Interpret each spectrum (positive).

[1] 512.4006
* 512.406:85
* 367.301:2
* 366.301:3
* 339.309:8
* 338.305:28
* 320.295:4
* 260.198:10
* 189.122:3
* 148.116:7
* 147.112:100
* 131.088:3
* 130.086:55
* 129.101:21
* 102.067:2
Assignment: C28H54N3O5+; most likely C28H53N3O5 as [M+H]+. No structure assigned. Confidence 0.83. Eluted at 548 s.
Peaks:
  512.406: precursor
  338.305: C21H40NO2+
  147.112: C6H15N2O2+
  130.086: C6H12NO2+
  129.101: C6H13N2O+

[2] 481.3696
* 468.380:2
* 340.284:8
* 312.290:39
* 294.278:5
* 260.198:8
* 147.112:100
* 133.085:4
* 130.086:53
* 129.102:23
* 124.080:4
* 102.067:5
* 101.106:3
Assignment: Tentative composition C26H49N4O4+. Confidence 0.54. Eluted at 528 s.
Peaks:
  340.284: C20H38NO3+
  312.290: C19H38NO2+
  294.278: C19H36NO+
  147.112: C6H15N2O2+
  130.086: C6H12NO2+
  129.102: C6H13N2O+
  102.067: C3H8N3O+

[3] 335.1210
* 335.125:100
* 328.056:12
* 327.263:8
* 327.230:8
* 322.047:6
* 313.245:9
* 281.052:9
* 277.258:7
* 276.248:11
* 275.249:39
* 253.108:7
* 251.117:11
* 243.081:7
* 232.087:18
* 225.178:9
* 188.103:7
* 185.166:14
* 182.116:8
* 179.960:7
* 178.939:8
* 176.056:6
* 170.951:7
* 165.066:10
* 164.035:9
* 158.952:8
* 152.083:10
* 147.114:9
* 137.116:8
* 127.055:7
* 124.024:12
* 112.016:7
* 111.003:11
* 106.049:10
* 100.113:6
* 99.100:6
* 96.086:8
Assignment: Tentative composition C16H19N2O6+. A better scan would help confirm this. Eluted at 557 s.

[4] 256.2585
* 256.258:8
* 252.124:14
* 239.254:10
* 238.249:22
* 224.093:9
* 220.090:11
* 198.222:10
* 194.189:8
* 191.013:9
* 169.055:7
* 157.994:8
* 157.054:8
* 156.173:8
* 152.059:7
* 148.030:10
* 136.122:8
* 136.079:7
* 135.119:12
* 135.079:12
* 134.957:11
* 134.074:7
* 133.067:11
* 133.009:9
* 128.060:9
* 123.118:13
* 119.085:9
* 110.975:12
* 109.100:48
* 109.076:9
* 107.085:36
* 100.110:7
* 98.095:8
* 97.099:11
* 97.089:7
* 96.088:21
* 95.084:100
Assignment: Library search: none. No confident formula. Losses from the precursor: H2O to 238.249. Small ions: 156.173 C10H22N+, 100.110 C6H14N+, 97.099 C7H13+. Eluted at 543 s.

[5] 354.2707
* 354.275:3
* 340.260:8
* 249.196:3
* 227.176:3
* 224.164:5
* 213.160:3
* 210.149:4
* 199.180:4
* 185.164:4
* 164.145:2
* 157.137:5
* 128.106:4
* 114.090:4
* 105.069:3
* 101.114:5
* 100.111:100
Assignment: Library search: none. Tentative formulas, best first: C19H36N3O3+ 0.10. Small ions: 100.111 C6H14N+. Eluted at 526 s.

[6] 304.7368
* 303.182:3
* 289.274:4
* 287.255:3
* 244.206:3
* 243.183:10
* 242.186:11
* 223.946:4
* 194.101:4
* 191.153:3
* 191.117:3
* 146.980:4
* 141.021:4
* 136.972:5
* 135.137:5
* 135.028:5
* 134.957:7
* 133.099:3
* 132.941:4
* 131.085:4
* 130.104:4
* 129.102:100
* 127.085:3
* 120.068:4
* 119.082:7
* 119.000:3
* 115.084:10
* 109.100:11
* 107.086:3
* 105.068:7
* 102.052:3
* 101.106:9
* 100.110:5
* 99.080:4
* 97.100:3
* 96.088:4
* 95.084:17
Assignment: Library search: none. No confident formula. Small ions: 101.106 C5H13N2+. Eluted at 544 s.

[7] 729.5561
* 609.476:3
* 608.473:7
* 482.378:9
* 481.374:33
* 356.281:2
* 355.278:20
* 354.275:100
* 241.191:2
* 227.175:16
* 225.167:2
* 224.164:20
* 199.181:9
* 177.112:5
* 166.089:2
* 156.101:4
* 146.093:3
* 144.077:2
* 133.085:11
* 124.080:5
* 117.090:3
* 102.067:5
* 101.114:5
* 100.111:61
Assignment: C41H73N6O5+; most likely C41H72N6O5 as [M+H]+. No structure assigned. Likely class: Carboxylic acids and derivatives. Confidence 0.82. Eluted at 542 s.
Peaks:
  227.175: C12H23N2O2+
  224.164: C13H22NO2+
  199.181: C11H23N2O+
  102.067: C3H8N3O+
  100.111: C6H14N+
Ranked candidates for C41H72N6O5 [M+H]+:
  CNC(CC(C)C)C(=O)N(C)C(CC(C)C)C(=O)NC(C(=O)N(C)C(CC(C)C)C(=O)N(C)C(CC(C)C)C(=O)NCCc1ccccc1)C(C)C, p=6%
  CNC(CC(C)C)C(=O)NC(C(=O)N(C)C(CC(C)C)C(=O)N(C)C(CC(C)C)C(=O)N(C)C(CC(C)C)C(=O)NCCc1ccccc1)C(C)C (in silico), p=6%
  other, p=88%

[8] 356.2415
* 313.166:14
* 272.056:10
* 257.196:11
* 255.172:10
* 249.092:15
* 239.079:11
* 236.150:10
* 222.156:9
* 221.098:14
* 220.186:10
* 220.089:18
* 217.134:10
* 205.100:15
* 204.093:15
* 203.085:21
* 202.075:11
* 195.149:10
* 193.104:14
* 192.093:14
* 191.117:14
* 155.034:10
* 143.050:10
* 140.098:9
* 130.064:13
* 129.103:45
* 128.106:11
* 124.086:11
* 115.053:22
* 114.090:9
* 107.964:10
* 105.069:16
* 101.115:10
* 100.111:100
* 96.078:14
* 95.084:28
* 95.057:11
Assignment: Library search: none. No confident formula. Small ions: 100.111 C6H14N+. Eluted at 538 s.

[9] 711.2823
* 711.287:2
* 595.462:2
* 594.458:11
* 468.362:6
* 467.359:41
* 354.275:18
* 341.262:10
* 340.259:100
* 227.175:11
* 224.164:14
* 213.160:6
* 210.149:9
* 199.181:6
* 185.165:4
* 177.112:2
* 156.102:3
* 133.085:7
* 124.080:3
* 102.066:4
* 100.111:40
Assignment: Tentative composition C39H40N6NaO6+. A better scan would help confirm this. Eluted at 527 s.

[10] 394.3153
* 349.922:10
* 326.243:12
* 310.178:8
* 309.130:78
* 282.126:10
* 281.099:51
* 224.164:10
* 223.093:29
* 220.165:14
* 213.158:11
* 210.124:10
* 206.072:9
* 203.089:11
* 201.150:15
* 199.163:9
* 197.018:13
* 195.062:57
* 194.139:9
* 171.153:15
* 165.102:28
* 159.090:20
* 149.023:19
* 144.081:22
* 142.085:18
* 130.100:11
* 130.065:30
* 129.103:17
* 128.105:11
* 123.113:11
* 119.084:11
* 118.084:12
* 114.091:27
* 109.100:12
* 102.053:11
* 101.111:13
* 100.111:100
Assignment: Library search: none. No confident formula. Small ions: 118.084 C5H12NO2+, 102.053 C4H8NO2+, 100.111 C6H14N+. Eluted at 538 s.

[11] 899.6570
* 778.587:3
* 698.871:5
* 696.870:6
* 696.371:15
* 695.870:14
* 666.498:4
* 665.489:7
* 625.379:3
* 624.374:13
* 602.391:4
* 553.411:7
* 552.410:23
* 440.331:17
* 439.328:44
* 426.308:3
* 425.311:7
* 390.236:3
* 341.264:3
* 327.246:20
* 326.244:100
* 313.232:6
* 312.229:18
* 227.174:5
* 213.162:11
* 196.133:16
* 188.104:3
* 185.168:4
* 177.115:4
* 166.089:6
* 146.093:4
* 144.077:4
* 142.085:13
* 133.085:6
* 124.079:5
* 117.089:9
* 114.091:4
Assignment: Tentatively CNC(C(=O)NC(C(=O)N(C)C(C(=O)N(C)C(C(=O)N(C)C(C(=O)N(C)C(C(=O)N(C)C(C(=O)NCCc1ccccc1)C(C)C)C(C)C)C(C)C)C(C)C)C(C)C)C(C)C)C(C)C or a related isomer (C49H86N8O7, [M+H]+). Confidence 0.60. Eluted at 550 s.
Peaks:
  213.162: C16H21+
  196.133: C11H18NO2+
  142.085: C7H12NO2+
Ranked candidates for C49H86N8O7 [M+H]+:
  CNC(C(=O)NC(C(=O)N(C)C(C(=O)N(C)C(C(=O)N(C)C(C(=O)N(C)C(C(=O)N(C)C(C(=O)NCCc1ccccc1)C(C)C)C(C)C)C(C)C)C(C)C)C(C)C)C(C)C)C(C)C, p=60%
  other, p=40%

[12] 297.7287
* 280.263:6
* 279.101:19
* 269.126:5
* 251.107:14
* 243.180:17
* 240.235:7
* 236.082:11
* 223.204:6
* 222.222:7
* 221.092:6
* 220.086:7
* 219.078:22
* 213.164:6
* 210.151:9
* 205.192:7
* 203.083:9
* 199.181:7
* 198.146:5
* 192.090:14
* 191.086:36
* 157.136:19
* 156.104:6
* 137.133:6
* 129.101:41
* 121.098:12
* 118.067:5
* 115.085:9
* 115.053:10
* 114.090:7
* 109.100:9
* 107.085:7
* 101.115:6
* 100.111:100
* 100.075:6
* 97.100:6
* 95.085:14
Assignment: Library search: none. No confident formula. Small ions: 97.100 C7H13+. Eluted at 526 s.

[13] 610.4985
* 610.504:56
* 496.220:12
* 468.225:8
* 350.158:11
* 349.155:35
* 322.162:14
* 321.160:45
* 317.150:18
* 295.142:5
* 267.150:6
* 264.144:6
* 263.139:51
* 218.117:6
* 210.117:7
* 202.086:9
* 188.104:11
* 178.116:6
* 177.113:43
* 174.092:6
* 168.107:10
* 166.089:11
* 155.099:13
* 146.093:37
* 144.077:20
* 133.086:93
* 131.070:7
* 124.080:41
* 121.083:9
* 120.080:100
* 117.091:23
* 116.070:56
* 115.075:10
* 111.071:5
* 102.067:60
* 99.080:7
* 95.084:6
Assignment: The ion is C36H68NO6+. A better scan would help confirm this. Confidence 0.97. Eluted at 537 s.
Peaks:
  610.504: precursor
  263.139: C19H19O+
  218.117: C13H16NO2+
  202.086: C12H12NO2+
  174.092: C11H12NO+
  131.070: C6H11O3+
  117.091: C6H13O2+
  115.075: C6H11O2+
  99.080: C6H11O+
  95.084: C7H11+

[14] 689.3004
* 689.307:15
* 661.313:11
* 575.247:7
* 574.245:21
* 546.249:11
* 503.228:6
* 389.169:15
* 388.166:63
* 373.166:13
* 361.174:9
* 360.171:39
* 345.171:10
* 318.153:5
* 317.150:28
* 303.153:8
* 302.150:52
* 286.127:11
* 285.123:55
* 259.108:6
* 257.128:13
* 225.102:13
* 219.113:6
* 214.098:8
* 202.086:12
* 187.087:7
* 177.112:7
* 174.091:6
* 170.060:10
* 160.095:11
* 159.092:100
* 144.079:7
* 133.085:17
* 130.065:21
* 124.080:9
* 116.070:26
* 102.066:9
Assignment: Tentatively xeneprotide A, CC1OC(=O)C2CCCN2C(=O)C(Cc2c[nH]c3ccccc23)NC(=O)C(Cc2c[nH]c3ccccc23)NC(=O)C1NC(=O)Cc1ccccc1 or a related isomer (C39H40N6O6, [M+H]+). Likely class: Peptidomimetics. Confidence 0.56. Eluted at 525 s.
Peaks:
  689.307: precursor
  661.313: C38H41N6O5+
  574.245: C34H32N5O4+
  225.102: C14H13N2O+
  219.113: C12H15N2O2+
  202.086: C12H12NO2+
  187.087: C11H11N2O+
  174.091: C11H12NO+
  170.060: C11H8NO+
  159.092: C10H11N2+
  144.079: C10H10N+
  130.065: C9H8N+
  116.070: C5H10NO2+
  102.066: C3H8N3O+
Ranked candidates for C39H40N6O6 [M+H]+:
  xeneprotide A, CC1OC(=O)C2CCCN2C(=O)C(Cc2c[nH]c3ccccc23)NC(=O)C(Cc2c[nH]c3ccccc23)NC(=O)C1NC(=O)Cc1ccccc1, p=56%
  other, p=44%

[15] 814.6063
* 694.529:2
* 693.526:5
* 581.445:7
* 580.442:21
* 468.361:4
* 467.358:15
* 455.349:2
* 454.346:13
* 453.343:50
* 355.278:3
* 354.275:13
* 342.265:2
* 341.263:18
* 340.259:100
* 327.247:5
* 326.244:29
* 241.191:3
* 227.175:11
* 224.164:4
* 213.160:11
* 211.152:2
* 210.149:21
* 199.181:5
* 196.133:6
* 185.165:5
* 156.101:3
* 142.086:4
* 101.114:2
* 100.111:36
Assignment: Tentative composition C45H80N7O6+. Confidence 0.54. Eluted at 540 s.
Peaks:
  227.175: C12H23N2O2+
  224.164: C13H22NO2+
  213.160: C11H21N2O2+
  210.149: C12H20NO2+
  199.181: C11H23N2O+
  196.133: C11H18NO2+
  185.165: C10H21N2O+
  100.111: C6H14N+

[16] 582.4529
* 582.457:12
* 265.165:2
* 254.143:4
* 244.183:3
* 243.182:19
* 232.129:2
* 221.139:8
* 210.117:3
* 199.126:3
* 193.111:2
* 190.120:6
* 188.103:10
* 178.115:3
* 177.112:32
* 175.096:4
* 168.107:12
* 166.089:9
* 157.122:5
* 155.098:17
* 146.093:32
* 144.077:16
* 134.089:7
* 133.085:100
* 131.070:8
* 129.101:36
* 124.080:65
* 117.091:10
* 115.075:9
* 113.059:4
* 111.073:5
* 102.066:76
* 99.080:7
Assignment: Tentative composition C31H60N5O5+. A better scan would help confirm this. Confidence 0.87. Eluted at 528 s.
Peaks:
  582.457: precursor
  190.120: C12H16NO+
  157.122: C9H17O2+
  144.077: C5H10N3O2+
  131.070: C6H11O3+
  129.101: C6H13N2O+
  117.091: C6H13O2+
  115.075: C6H11O2+
  102.066: C3H8N3O+
  99.080: C6H11O+

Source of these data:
Organism or sample type: Photorhabdus or Xenorhabdus
MS platform: impact
Preparation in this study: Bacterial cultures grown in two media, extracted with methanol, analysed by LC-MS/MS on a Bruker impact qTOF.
Method: Bruker impact qTOF LC-MS/MS
Extract: methanol
Material: bacterial culture extract
Project: PhotoXeno Thai screen
